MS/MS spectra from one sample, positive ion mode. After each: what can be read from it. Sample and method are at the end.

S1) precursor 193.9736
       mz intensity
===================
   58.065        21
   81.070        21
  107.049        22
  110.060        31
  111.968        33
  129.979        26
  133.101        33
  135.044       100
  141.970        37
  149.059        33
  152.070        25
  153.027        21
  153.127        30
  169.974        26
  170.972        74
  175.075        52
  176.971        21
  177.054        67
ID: No formula scored well. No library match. tR 53 s.

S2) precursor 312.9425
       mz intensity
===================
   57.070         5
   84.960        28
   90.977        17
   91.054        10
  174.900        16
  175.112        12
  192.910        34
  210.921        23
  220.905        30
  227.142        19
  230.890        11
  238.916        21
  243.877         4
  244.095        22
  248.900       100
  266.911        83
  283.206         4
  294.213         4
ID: Likely inorganic or metal-containing ion. tR 54 s.

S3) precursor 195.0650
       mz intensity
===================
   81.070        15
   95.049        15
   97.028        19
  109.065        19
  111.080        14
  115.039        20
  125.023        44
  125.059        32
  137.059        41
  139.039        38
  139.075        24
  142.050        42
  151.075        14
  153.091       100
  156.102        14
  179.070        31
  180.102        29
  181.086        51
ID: Losses from the precursor: CO2 to 151.075, C3H2O3 to 109.065. Main product ions: 139.039 C7H7O3+, 137.059 C8H9O2+, 125.059 C7H9O2+, 125.023 C6H5O3+. Likely formula C10H10O4 ([M+H]+, ion C10H11O4+). tR 55 s.

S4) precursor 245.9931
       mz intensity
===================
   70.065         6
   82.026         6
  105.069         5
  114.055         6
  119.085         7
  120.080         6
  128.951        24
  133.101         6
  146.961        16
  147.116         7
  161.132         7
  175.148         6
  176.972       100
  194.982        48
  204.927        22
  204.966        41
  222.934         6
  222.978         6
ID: Likely metal adduct ion. tR 55 s.

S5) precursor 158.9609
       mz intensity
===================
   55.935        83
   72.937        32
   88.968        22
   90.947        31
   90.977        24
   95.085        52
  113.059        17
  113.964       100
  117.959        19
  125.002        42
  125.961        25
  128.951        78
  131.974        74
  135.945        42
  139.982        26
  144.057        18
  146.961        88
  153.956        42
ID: Likely inorganic or metal-containing ion. tR 56 s.

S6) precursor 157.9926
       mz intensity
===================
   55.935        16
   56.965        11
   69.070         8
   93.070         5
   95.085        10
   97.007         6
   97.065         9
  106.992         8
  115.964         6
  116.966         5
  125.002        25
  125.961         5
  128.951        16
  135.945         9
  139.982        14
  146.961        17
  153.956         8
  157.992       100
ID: Losses from the precursor: H2O to 139.982. No formula scored well. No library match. tR 56 s.

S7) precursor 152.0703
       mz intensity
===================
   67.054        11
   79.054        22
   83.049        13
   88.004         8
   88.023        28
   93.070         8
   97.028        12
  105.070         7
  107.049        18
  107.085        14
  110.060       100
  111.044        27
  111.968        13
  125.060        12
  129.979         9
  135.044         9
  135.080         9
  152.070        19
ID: Losses from the precursor: HCN to 125.060, C2H2O to 110.060, CH3NO to 107.049. Fragment formulas: 111.044 C6H7O2+, 110.060 C6H8NO+. Likely formula C8H9NO2 ([M+H]+, ion C8H10NO2+). tR 57 s.
Candidates for C8H9NO2 [M+H]+, with the chance of each: Acetaminophen, CC(=O)Nc1ccc(O)cc1, p=0.30; 3-Acetamidophenol, CC(=O)Nc1cccc(O)c1, p=0.17; something else, p=0.53

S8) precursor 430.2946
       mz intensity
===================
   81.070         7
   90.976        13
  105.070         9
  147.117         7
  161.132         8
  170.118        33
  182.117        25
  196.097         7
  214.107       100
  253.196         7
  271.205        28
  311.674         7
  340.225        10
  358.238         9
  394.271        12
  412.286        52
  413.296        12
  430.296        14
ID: [M+H]+ of C26H39NO4; probably CCC(C)c1c(O)c(C(=O)C2C3C(C)CC(C)CC3C=CC2C2(C)OC2C)c(O)n1C or a near isomer. tR 57 s.
Candidates for C26H39NO4 [M+H]+, with the chance of each: CCC(C)c1c(O)c(C(=O)C2C3C(C)CC(C)CC3C=CC2C2(C)OC2C)c(O)n1C, p=0.36; C=C(C(C)O)C1C=CC2CC(C)CC(C)C2C1C(O)=C1C(=O)C(C(C)CC)N(C)C1=O, p=0.06; CC1=CC2CC(C)CC(C)C2C(C(=O)C2=C(O)C(C(C)C)N(C)C2=O)C1C1(C)OC1C, p=0.05; CC(C)CC1C(=O)C(=C(O)C2C3C(C)CC(C)CC3C=CC2C2(C)OC2C)C(=O)N1C, p=0.03; something else, p=0.50

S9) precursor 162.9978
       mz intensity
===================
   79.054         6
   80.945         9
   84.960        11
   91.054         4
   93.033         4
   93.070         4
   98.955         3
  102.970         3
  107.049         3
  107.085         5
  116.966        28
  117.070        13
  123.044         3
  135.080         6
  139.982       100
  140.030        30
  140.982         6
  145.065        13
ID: No formula scored well. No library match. tR 62 s.

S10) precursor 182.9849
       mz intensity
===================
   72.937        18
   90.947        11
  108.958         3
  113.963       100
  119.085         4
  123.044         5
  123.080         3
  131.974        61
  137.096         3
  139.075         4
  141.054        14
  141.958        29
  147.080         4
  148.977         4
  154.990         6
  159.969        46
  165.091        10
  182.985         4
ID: Likely inorganic or metal-containing ion. tR 63 s.

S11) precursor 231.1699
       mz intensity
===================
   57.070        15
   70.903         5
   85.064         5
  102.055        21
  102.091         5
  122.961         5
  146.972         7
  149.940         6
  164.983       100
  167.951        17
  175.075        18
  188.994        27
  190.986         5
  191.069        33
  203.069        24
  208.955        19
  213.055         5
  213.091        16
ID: Tentative composition C11H23N2O3+. A better scan would help confirm this. Much of the strong signal is not assigned to this ion. tR 63 s.

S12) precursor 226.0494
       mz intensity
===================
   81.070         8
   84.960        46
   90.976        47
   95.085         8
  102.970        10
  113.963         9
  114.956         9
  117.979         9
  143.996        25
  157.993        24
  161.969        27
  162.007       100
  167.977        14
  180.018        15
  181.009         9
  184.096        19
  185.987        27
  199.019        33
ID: No formula scored well. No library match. tR 64 s.

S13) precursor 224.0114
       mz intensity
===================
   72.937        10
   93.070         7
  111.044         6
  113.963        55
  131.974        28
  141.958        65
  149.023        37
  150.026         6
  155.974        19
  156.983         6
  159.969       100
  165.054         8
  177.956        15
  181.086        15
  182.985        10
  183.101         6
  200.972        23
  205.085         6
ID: Reads as iron adduct ion (FeC7H10N3O2+). tR 66 s.

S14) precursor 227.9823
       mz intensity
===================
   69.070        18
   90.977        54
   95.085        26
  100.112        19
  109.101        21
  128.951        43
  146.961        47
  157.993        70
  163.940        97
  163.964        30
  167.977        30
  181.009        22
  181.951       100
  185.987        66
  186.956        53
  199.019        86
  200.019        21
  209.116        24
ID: Reads as iron adduct ion (FeC6H8N2O4+). tR 66 s.

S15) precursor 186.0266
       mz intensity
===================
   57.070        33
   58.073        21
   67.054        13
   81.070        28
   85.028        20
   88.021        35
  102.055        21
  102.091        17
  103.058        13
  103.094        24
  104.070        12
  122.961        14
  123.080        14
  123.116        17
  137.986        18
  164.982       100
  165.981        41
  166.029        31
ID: Likely inorganic or metal-containing ion. A better scan would help confirm this. tR 68 s.

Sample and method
MS platform: Q Exactive
Study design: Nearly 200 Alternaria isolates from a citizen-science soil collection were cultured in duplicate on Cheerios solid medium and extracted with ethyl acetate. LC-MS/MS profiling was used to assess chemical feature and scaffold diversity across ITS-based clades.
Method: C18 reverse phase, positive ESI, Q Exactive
Run type: blank
Title: Chemical and Genetic Fungal Diversity
Keywords: LCMS, ALTERNARIA
